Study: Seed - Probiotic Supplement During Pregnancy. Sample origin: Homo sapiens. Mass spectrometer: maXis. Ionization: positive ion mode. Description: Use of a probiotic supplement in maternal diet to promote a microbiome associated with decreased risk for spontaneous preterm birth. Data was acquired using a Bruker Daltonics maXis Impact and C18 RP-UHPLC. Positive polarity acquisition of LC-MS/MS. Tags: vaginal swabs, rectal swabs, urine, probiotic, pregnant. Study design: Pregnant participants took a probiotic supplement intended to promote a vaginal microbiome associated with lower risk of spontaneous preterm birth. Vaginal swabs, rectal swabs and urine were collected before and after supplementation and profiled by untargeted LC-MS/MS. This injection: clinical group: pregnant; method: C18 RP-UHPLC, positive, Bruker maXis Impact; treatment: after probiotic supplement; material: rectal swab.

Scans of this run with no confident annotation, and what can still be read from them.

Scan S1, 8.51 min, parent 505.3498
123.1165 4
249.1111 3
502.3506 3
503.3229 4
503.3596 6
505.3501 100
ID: Tentative composition C28H50NaO6+. Another ion of the same compound would help confirm this.

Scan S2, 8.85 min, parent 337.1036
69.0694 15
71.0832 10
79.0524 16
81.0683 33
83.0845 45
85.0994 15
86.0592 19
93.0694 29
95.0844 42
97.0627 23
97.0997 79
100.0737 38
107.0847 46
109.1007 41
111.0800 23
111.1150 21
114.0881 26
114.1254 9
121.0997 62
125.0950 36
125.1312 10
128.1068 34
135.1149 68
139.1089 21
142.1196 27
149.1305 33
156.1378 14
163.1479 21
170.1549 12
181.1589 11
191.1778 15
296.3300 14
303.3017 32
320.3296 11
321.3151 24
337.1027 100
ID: By mass alone: 125.1312 C9H17+, 97.0997 C7H13+, 86.0592 C4H8NO+, 83.0845 C6H11+, 69.0694 C5H9+.

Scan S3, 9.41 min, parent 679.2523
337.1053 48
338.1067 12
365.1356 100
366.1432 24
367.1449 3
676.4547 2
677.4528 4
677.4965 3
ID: Tentative formulas, best first: C40H39O10+ (80% of fragment height).

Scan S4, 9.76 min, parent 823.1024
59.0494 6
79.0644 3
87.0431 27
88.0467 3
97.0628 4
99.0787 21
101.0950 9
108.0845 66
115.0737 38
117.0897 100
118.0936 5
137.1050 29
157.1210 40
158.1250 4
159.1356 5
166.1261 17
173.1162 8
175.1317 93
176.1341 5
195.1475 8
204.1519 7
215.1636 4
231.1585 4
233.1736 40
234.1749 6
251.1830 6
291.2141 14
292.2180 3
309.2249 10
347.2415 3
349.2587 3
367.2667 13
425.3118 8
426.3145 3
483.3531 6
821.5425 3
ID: By mass alone: 87.0431 C4H7O2+, 59.0494 C3H7O+.

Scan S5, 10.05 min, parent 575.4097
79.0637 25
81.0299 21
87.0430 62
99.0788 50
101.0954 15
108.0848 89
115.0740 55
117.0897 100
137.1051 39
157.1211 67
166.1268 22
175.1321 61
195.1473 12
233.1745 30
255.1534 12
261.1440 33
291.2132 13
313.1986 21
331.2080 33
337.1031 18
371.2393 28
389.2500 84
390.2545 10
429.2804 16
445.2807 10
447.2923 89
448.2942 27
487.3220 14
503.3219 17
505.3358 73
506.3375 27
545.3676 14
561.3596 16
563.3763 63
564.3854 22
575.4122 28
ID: By mass alone: 87.0430 C4H7O2+.

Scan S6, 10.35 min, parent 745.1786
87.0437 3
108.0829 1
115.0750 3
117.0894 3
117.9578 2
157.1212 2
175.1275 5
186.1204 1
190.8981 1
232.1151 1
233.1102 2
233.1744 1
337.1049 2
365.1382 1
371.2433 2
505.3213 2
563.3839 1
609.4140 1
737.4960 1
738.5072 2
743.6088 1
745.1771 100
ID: Tentative formulas, best first: C30H37N2O18S+ (69% of fragment height). By mass alone: 87.0437 C4H7O2+.

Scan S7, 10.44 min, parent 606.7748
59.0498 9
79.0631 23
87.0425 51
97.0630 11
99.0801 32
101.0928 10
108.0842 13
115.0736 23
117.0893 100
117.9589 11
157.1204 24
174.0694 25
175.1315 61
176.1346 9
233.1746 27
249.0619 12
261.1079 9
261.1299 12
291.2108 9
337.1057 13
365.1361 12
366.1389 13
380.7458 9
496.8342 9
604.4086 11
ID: By mass alone: 87.0425 C4H7O2+, 59.0498 C3H7O+.

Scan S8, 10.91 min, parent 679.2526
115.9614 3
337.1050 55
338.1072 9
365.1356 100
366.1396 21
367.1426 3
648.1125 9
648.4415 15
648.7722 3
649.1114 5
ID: Tentative formulas, best first: C38H40NaO10+ (58% of fragment height).
